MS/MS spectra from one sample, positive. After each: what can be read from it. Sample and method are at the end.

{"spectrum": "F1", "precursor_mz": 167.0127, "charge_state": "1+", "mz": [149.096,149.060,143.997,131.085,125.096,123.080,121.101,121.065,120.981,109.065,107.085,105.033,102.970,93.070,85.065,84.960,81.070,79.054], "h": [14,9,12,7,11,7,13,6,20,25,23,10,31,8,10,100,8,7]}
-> Reads as inorganic or metal-containing ion. A better scan would help confirm this. (p = 0.78). It comes off at 67 s.

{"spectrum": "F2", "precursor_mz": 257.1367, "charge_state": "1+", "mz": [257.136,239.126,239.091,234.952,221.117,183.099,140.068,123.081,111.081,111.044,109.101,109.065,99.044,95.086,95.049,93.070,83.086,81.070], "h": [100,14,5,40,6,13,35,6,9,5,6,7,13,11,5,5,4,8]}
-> Precursor loses H2O to 239.126. Fragments with one fitting formula: 123.081 C8H11O+, 111.081 C7H11O+, 111.044 C6H7O2+, 109.101 C8H13+, 109.065 C7H9O+, 99.044 C5H7O2+, 95.086 C7H11+, 95.049 C6H7O+, 93.070 C7H9+, 83.086 C6H11+, 81.070 C6H9+. It comes off at 67 s.

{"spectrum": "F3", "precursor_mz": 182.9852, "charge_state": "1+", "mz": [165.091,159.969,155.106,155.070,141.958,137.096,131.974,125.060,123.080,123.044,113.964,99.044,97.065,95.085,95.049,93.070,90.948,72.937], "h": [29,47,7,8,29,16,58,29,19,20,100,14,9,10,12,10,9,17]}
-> Likely iron adduct ion: FeC5H7N2O2+. (p = 0.93). It comes off at 68 s.

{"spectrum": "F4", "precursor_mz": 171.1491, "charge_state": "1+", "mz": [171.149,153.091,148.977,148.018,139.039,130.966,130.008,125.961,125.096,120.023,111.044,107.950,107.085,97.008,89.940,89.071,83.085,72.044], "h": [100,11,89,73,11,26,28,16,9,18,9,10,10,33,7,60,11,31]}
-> Best ion formula, uncertain: C9H19N2O+. A better scan would help confirm this. Some main peaks are unassigned, so the spectrum may be mixed. It comes off at 68 s.

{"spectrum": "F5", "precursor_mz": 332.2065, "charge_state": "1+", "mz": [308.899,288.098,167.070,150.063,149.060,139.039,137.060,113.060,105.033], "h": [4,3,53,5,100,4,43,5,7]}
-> Ion C16H30NO6+, likely [M+NH4]+ of C16H26O6; structure open. A better scan would help confirm this. (p = 0.72). It comes off at 68 s.
Peak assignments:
  m/z 167.070 C9H11O3+ (loss of C7H19NO3)
  m/z 149.060 C9H9O2+ (loss of C7H21NO4)
  m/z 137.060 C8H9O2+ (loss of C8H21NO4)
  m/z 113.060 C6H9O2+
  m/z 105.033 C7H5O+

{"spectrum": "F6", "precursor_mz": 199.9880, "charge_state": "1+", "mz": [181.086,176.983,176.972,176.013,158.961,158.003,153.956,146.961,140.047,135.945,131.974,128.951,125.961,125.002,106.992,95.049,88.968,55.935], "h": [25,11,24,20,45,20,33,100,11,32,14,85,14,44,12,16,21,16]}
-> Likely iron adduct ion: FeC5H8N2O3+. (p = 0.95). It comes off at 68 s.

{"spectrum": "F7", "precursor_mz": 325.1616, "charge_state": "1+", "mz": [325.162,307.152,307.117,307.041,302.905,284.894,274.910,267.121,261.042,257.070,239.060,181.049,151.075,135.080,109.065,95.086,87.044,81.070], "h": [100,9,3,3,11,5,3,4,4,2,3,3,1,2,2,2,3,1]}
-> Ion C15H26NaO6+, likely [M+Na]+ of C15H26O6; structure open. It comes off at 70 s.

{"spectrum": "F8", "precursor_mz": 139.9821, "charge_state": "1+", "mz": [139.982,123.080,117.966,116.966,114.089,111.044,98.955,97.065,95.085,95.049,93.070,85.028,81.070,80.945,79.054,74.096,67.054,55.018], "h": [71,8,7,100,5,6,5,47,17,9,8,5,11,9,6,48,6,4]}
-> Not annotated. It comes off at 70 s.

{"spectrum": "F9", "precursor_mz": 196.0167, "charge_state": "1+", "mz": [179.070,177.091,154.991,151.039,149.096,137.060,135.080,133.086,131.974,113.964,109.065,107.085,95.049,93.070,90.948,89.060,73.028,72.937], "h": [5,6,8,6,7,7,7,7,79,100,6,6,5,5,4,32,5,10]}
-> Likely iron adduct ion: FeC6H10N3O+. (p = 0.73). It comes off at 70 s.

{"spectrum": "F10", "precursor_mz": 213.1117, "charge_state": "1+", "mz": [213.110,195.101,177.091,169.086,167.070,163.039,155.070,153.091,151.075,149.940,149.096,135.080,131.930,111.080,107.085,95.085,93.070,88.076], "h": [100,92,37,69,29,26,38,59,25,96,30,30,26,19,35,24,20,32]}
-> Precursor loses H2O to 195.101, 2 H2O to 177.091, C2H4O2 to 153.091, CH2O2 + H2O to 149.096. Fragments with one fitting formula: 167.070 C9H11O3+, 155.070 C8H11O3+, 151.075 C9H11O2+, 149.096 C10H13O+, 135.080 C9H11O+, 111.080 C7H11O+, 107.085 C8H11+, 95.085 C7H11+, 93.070 C7H9+, 88.076 C4H10NO+. It comes off at 71 s.

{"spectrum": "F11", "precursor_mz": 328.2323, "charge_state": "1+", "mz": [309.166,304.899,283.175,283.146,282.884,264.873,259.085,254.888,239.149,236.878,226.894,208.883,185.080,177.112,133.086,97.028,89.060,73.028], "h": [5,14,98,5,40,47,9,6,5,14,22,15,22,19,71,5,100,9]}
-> Best ion formula, uncertain: C14H34NO7+. (p = 0.71). It comes off at 72 s.
Peak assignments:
  m/z 283.175 C12H27O7+ (loss of C2H7N)
  m/z 239.149 C10H23O6+ (loss of C4H11NO)
  m/z 177.112 C8H17O4+ (loss of C6H17NO3)
  m/z 133.086 C6H13O3+ (loss of C8H21NO4)
  m/z 97.028 C5H5O2+
  m/z 89.060 C4H9O2+
  m/z 73.028 C3H5O2+
Candidates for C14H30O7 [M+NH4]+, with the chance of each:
  28% CCOCCOCCOCCOCCOCCOCCO
  7% CCC(O)COCCOCCOCCOCCOCCO
  65% something else

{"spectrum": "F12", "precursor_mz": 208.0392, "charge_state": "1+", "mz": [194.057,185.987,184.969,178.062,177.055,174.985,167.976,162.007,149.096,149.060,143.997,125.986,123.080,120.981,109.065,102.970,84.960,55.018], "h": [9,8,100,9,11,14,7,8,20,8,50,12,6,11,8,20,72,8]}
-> Fragments with one fitting formula: 55.018 C3H3O+. It comes off at 73 s.

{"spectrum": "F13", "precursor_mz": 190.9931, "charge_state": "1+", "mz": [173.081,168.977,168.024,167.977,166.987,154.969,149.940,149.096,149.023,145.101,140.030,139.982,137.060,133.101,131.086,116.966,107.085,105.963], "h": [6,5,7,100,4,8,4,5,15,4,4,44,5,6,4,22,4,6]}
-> Reads as inorganic or metal-containing ion. (p = 0.80). It comes off at 75 s.

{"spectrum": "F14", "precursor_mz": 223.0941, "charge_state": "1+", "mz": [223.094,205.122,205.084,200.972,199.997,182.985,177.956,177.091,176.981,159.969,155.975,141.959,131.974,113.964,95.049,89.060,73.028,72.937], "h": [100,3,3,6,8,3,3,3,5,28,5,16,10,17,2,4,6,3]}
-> Best ion formula, uncertain: C10H16NaO4+. The call may need more than this one scan. It comes off at 76 s.

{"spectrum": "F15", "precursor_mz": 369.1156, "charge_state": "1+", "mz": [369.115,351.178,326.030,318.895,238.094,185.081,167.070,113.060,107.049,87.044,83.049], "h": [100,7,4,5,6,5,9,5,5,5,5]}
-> Best ion formula, uncertain: C15H22NaO9+. (p = 0.66). It comes off at 77 s.
Peak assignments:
  m/z 369.115 C15H22NaO9+ precursor
  m/z 185.081 C9H13O4+ (loss of C6H9NaO5)
  m/z 167.070 C9H11O3+
  m/z 113.060 C6H9O2+
  m/z 107.049 C7H7O+
  m/z 87.044 C4H7O2+
  m/z 83.049 C5H7O+
Candidates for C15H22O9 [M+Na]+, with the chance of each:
  30% aucubin, OCC1=CC(O)C2C=COC(OC3OC(CO)C(O)C(O)C3O)C12
  4% CC(=O)OCC1CC(OC(C)=O)C(OC(C)=O)C(COC(C)=O)O1
  66% something else

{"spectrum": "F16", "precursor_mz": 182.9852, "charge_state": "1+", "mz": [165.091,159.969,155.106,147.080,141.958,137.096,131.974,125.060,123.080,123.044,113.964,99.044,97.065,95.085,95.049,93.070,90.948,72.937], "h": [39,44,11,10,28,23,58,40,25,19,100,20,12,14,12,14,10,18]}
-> Likely iron adduct ion: FeC5H7N2O2+. (p = 0.93). It comes off at 78 s.

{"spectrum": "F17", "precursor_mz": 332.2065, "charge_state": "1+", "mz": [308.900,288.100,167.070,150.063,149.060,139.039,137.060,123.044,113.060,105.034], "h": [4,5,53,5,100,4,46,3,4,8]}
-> Ion C16H30NO6+, likely [M+NH4]+ of C16H26O6; structure open. A better scan would help confirm this. (p = 0.72). It comes off at 78 s.
Peak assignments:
  m/z 167.070 C9H11O3+ (loss of C7H19NO3)
  m/z 149.060 C9H9O2+ (loss of C7H21NO4)
  m/z 137.060 C8H9O2+ (loss of C8H21NO4)
  m/z 105.034 C7H5O+

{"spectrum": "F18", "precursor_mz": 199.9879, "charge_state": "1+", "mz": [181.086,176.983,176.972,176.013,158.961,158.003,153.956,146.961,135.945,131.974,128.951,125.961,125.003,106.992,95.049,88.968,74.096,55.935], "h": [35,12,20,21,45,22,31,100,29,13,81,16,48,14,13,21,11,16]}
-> Likely iron adduct ion: FeC5H8N2O3+. (p = 0.95). It comes off at 78 s.

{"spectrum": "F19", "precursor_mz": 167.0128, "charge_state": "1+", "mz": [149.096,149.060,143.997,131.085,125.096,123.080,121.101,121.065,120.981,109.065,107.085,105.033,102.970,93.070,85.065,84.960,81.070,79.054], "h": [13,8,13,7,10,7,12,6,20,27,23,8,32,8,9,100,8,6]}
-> Reads as inorganic or metal-containing ion. A better scan would help confirm this. (p = 0.78). It comes off at 79 s.

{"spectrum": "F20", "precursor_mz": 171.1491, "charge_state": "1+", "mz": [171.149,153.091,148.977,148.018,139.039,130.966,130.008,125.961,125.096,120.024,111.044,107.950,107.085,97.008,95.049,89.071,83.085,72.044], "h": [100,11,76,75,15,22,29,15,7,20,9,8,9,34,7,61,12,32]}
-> The ion is C9H19N2O+. A better scan would help confirm this. Some main peaks are unassigned, so the spectrum may be mixed. It comes off at 79 s.

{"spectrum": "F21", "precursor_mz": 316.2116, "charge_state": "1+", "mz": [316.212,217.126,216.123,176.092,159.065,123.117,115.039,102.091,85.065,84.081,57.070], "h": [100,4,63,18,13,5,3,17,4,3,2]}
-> [M+H]+ of C16H29NO5; best candidate, uncertain: COC(=O)CCC(=O)OCCN1C(C)(C)CC(O)CC1(C)C. (p = 0.65). It comes off at 80 s.
Peak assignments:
  m/z 316.212 C16H30NO5+ precursor
  m/z 216.123 C10H18NO4+ (loss of C6H12O)
  m/z 176.092 C7H14NO4+ (loss of C9H16O)
  m/z 159.065 C7H11O4+ (loss of C9H19NO)
  m/z 123.117 C9H15+ (loss of C7H15NO5)
  m/z 115.039 C5H7O3+
  m/z 102.091 C5H12NO+
  m/z 85.065 C5H9O+
  m/z 84.081 C5H10N+
Candidates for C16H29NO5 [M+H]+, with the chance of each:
  65% COC(=O)CCC(=O)OCCN1C(C)(C)CC(O)CC1(C)C
  6% C=C(CC(=O)OC)OOCCN1C(C)(C)CC(O)CC1(C)C
  3% COC(=O)CCC(=O)OCCN1C(C)(C)CCC(O)C1(C)C
  26% something else

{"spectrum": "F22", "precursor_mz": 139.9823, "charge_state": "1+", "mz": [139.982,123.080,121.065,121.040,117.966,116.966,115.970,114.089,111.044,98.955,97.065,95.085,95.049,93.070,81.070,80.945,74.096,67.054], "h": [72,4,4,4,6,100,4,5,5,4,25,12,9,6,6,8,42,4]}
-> No confident match or formula. It comes off at 81 s.

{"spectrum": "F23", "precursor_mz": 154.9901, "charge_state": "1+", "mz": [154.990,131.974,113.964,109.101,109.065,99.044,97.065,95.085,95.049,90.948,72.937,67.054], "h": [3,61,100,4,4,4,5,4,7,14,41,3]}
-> Reads as inorganic or metal-containing ion. (p = 0.80). It comes off at 81 s.

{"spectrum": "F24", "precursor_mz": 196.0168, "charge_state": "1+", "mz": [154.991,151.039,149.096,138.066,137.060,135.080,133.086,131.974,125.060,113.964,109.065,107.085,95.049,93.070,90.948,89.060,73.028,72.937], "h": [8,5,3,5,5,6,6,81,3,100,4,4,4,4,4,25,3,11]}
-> Likely iron adduct ion: FeC6H10N3O+. (p = 0.73). It comes off at 82 s.

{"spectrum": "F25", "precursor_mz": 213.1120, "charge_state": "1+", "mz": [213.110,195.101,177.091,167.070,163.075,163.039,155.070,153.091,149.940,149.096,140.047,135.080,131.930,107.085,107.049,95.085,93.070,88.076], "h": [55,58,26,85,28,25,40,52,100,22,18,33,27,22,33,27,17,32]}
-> Precursor loses H2O to 195.101, 2 H2O to 177.091, C2H6O to 167.070, C2H4O2 to 153.091. Fragments with one fitting formula: 155.070 C8H11O3+, 149.096 C10H13O+, 135.080 C9H11O+, 107.085 C8H11+, 107.049 C7H7O+, 95.085 C7H11+, 93.070 C7H9+, 88.076 C4H10NO+. It comes off at 82 s.

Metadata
Source given for the study: built environment
Instrument: Q Exactive
Preparation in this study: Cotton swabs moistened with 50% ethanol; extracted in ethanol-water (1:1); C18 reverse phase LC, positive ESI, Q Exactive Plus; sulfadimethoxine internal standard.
Sample: material: linoleum surface swab; surface location: door_handle_labOrOffice; method: C18 positive ESI Q Exactive Plus; setting: office building; extract: 50% ethanol
Title: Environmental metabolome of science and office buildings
